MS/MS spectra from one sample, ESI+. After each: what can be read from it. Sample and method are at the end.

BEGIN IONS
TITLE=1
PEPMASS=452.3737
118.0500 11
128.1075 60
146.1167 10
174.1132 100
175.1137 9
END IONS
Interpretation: Formula candidates: C27H50NO4+ 0.83. If right, neutral C27H49NO4, [M+H]+. If C27H50NO4+: assigned ions: 174.1132 C8H16NO3+, 128.1075 C7H14NO+, 118.0500 C4H8NO3+. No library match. Observed at 5.5 min.

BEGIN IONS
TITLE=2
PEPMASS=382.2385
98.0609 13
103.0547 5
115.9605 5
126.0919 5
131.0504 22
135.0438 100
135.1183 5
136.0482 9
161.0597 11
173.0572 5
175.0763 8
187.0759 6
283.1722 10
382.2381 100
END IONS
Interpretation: By mass alone: 126.0919 C7H12NO+, 103.0547 C8H7+. Formula candidates: C24H32NO3+ 0.47. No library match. Observed at 5.9 min.

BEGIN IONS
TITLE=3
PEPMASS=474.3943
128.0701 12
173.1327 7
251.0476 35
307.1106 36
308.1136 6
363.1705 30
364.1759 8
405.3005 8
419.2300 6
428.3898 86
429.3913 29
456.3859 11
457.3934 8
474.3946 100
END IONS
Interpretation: Ion formula C30H52NO3+; adduct and structure open. Observed at 6.4 min.

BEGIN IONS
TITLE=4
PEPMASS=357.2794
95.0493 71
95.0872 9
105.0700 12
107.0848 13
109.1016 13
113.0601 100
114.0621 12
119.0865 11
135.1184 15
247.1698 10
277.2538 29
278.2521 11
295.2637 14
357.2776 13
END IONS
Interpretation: Tentative composition C24H37O2+. Observed at 6.8 min.
Candidates for C24H36O2 [M+H]+, with the chance of each: CC=C1CCC2C3C(CCC)CC4=CC(=O)C(O)CC4(C)C3CCC12C 0.15; CC=C1CCC2C3C(CCC)CC4=CC(=O)CC(O)C4(C)C3CCC12C 0.08; none of these 0.77
Assigned peaks: m/z 357.2776 C24H37O2+ precursor; m/z 277.2538 C19H33O+ (C5H4O lost); m/z 247.1698 C16H23O2+ (C8H14 lost); m/z 119.0865 C9H11+; m/z 113.0601 C6H9O2+; m/z 109.1016 C8H13+; m/z 107.0848 C8H11+; m/z 105.0700 C8H9+; m/z 95.0493 C6H7O+

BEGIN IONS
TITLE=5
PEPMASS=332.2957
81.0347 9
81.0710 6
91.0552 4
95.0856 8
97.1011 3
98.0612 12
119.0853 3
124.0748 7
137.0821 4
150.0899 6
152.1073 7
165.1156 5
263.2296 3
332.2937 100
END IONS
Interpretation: By mass alone: 152.1073 C9H14NO+, 119.0853 C9H11+, 97.1011 C7H13+, 95.0856 C7H11+. No confident formula. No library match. Observed at 7.2 min.

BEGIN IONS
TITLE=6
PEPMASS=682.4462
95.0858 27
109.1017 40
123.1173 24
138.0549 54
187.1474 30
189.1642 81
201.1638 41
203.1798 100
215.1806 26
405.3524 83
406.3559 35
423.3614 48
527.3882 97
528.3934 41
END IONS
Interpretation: Tentatively 7-Epizucchini factor A, CC1(COC(=O)c2ccccc2)CCC2(C)CCC3(C)C4=C(CCC3(C)C2C1)C1(C)CCC(OC(=O)c2ccc(N)cc2)C(C)(C)C1CC4O or a related isomer (C44H59NO5, [M+H]+). Observed at 7.7 min.
Candidates for C44H59NO5 [M+H]+, with the chance of each: 7-Epizucchini factor A, CC1(COC(=O)c2ccccc2)CCC2(C)CCC3(C)C4=C(CCC3(C)C2C1)C1(C)CCC(OC(=O)c2ccc(N)cc2)C(C)(C)C1CC4O 0.42; none of these 0.58
Assigned peaks: m/z 527.3882 C37H51O2+ (C7H9NO3 lost); m/z 405.3524 C30H45+; m/z 215.1806 C16H23+; m/z 203.1798 C15H23+; m/z 201.1638 C15H21+; m/z 189.1642 C14H21+; m/z 138.0549 C7H8NO2+; m/z 123.1173 C9H15+; m/z 109.1017 C8H13+; m/z 95.0858 C7H11+

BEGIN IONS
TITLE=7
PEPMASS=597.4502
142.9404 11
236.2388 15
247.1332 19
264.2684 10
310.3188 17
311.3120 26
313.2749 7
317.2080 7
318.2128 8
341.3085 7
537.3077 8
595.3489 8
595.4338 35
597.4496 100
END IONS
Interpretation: Tentative composition C33H61N2O7+. A better scan would help confirm this. Observed at 7.8 min.

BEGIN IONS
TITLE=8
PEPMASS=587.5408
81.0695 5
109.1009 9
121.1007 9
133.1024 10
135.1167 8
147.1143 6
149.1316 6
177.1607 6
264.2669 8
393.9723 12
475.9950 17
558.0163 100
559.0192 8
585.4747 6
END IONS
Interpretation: By mass alone: 135.1167 C10H15+, 109.1009 C8H13+. No confident formula. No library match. Observed at 9.1 min.

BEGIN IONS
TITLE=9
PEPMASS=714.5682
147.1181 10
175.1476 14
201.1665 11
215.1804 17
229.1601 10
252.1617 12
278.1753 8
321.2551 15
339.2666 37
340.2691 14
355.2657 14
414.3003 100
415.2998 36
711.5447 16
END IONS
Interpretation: Ion formula C44H76NO6+; adduct and structure open. A better scan would help confirm this. Observed at 9.4 min.

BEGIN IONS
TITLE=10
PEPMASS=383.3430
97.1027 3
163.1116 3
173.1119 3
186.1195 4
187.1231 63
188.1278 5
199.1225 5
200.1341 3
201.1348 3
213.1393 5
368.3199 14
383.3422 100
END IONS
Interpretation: Ion formula C26H43N2+; adduct and structure open. A better scan would help confirm this. Observed at 9.5 min.
Assigned peaks: m/z 383.3422 C26H43N2+ precursor; m/z 368.3199 C25H40N2+•; m/z 213.1393 C14H17N2+ (C12H26 lost); m/z 199.1225 C13H15N2+ (C13H28 lost); m/z 187.1231 C12H15N2+ (C14H28 lost)
